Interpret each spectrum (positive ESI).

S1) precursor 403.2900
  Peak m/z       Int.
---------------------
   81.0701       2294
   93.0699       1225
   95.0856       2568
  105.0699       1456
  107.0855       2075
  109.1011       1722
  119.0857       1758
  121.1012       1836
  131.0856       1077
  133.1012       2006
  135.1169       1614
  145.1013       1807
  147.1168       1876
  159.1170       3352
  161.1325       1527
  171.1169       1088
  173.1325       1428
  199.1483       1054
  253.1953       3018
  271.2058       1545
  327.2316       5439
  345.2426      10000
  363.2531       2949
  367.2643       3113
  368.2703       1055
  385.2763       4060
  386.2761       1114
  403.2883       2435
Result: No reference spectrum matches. Formula: undetermined. Small ions: 159.1170 C12H15+, 147.1168 C11H15+, 107.0855 C8H11+, 95.0856 C7H11+, 81.0701 C6H9+. RT 4.0 min.

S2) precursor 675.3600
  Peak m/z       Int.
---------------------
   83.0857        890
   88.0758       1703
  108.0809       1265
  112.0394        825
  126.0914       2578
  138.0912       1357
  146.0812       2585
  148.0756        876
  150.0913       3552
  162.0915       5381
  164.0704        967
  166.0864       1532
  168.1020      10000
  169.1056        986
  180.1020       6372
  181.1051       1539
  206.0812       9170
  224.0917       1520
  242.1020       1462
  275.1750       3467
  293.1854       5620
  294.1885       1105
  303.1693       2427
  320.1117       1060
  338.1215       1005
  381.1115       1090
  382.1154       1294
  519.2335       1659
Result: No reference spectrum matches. Formula: undetermined. Small ions: 146.0812 C6H12NO3+, 112.0394 C5H6NO2+, 108.0809 C7H10N+, 88.0758 C4H10NO+, 83.0857 C6H11+. RT 3.8 min.

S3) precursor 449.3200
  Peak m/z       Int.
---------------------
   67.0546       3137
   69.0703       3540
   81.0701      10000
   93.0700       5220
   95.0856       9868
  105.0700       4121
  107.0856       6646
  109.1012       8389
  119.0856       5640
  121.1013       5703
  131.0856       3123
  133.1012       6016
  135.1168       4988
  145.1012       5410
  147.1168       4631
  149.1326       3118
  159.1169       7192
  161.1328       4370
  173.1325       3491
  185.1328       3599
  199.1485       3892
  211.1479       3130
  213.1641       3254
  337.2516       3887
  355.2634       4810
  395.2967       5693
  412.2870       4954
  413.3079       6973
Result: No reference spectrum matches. Formula: undetermined. Small ions: 159.1169 C12H15+, 109.1012 C8H13+, 107.0856 C8H11+, 95.0856 C7H11+, 81.0701 C6H9+. RT 3.9 min.

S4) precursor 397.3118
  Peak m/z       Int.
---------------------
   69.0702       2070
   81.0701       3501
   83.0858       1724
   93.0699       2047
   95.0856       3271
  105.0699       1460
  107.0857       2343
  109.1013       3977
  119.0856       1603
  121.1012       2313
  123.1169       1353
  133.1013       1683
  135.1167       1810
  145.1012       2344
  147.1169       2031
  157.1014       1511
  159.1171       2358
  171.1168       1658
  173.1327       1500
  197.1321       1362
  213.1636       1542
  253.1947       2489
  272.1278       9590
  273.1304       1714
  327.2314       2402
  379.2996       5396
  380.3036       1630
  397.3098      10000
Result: Composition C27H41O2+; not identified further. Class: Steroids and steroid derivatives. (p = 1.00). RT 3.9 min.

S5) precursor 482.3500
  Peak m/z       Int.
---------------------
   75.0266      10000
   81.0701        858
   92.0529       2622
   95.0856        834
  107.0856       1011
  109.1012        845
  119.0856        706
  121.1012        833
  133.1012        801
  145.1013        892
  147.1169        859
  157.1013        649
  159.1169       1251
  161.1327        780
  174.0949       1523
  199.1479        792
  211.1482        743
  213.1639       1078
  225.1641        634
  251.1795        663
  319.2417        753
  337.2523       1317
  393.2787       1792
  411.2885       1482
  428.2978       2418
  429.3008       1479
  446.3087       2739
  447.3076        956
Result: Composition C27H48NO6+; not identified further. This scan alone may not settle the call. Much of the strong signal is not assigned to this ion. RT 3.9 min.

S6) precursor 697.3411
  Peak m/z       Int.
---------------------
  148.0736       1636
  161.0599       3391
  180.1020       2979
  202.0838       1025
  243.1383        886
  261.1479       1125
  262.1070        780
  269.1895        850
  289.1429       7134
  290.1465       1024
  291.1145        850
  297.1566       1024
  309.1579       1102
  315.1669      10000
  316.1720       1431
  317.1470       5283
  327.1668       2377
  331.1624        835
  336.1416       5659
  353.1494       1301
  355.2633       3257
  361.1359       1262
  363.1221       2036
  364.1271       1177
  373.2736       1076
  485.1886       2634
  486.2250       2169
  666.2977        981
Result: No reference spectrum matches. Formula: undetermined. RT 3.8 min.

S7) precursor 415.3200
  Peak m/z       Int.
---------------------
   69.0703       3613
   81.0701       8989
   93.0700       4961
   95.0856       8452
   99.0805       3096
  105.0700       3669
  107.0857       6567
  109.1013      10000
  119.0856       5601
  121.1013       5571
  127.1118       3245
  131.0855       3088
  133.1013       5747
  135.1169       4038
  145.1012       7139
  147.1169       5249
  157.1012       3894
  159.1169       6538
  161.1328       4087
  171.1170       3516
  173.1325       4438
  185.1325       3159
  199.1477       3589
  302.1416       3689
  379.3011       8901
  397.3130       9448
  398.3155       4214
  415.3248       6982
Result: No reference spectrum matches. Formula: undetermined. Small ions: 145.1012 C11H13+, 109.1013 C8H13+, 107.0857 C8H11+, 95.0856 C7H11+, 81.0701 C6H9+. RT 3.8 min.

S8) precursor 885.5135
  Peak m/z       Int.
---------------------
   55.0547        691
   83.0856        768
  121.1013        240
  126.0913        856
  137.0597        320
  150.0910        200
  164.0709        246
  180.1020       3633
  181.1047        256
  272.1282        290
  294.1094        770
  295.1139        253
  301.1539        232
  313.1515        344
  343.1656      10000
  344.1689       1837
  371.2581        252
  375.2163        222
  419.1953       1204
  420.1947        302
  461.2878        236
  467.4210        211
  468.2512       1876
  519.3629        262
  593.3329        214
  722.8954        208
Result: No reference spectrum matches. Formula: undetermined. Small ions: 83.0856 C6H11+, 55.0547 C4H7+. RT 3.8 min.

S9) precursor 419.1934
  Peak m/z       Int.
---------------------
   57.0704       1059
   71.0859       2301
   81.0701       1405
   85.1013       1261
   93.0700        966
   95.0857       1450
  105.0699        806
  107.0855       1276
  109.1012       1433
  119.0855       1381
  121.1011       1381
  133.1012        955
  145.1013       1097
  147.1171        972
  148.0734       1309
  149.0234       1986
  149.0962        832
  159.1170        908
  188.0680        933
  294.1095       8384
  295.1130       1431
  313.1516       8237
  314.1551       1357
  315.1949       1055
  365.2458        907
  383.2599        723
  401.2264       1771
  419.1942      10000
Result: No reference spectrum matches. Formula: undetermined. Small ions: 119.0855 C9H11+, 109.1012 C8H13+, 95.0857 C7H11+, 81.0701 C6H9+, 71.0859 C5H11+. RT 3.9 min.

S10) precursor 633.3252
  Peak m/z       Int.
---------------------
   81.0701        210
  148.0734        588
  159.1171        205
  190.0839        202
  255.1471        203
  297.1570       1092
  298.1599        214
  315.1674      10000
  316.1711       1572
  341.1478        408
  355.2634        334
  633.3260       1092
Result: Best ion formula, uncertain: C33H46N4NaO7+. This ion alone may not settle the call. (p = 0.52). RT 3.9 min.

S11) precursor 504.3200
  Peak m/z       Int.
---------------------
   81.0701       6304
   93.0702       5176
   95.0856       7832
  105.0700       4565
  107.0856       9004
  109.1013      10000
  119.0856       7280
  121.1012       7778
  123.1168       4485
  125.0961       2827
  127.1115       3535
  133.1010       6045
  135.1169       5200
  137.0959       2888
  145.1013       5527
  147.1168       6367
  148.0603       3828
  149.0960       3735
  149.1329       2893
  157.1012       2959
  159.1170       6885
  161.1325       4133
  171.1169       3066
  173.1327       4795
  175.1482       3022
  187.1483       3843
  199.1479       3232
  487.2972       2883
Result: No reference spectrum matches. Tentative formulas, best first: C31H42N3O3+ 0.11. Small ions: 159.1170 C12H15+, 119.0856 C9H11+, 109.1013 C8H13+, 107.0856 C8H11+, 95.0856 C7H11+. RT 3.9 min.

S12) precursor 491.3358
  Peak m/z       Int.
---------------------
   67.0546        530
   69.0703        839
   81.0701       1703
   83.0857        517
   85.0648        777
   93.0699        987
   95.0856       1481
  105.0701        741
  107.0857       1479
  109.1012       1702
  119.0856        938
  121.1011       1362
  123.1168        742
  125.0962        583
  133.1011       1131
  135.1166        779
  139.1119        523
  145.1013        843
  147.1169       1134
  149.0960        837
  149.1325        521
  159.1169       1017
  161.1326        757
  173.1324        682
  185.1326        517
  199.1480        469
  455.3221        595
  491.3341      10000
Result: Best ion formula, uncertain: C27H48NaO6+. (p = 0.50). RT 3.9 min.

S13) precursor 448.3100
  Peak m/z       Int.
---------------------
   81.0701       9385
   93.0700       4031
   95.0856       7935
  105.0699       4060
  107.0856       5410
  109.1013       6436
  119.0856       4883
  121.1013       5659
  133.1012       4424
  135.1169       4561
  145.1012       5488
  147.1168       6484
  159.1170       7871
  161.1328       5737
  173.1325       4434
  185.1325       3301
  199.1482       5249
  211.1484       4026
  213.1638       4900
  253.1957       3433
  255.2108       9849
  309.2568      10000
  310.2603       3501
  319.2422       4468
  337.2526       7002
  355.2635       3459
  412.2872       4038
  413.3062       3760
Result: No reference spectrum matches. Formula: undetermined. Losses from the precursor: 2 H2O to 412.2872. Small ions: 159.1170 C12H15+, 147.1168 C11H15+, 109.1013 C8H13+, 95.0856 C7H11+, 81.0701 C6H9+. RT 3.9 min.

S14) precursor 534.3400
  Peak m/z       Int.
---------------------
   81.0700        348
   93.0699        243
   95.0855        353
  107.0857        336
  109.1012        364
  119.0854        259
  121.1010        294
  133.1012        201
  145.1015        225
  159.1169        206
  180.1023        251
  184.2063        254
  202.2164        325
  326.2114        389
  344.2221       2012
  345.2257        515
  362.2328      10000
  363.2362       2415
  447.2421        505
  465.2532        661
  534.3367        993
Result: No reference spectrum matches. Tentative formulas, best first: C30H48NO7+ 0.23. RT 3.9 min.

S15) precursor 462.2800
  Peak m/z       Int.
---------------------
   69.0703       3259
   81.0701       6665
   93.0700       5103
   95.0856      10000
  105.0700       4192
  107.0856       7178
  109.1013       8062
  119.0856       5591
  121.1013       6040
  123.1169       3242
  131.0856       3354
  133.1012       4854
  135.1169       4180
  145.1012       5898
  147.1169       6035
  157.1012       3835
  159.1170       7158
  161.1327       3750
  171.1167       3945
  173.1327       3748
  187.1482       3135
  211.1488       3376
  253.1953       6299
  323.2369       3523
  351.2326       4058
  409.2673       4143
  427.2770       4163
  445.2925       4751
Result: Best ion formula, uncertain: C24H41NNaO6+. This ion alone may not settle the call. (p = 0.69). RT 3.7 min.

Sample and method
Organism or sample type: Rattus norvegicus
MS platform: Q Exactive
Study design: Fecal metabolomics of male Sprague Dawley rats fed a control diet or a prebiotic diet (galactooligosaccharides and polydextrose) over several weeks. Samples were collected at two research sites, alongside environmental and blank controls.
Sample: material: feces
Title: ONR RatStudy
Tags: Sleep Deprivation
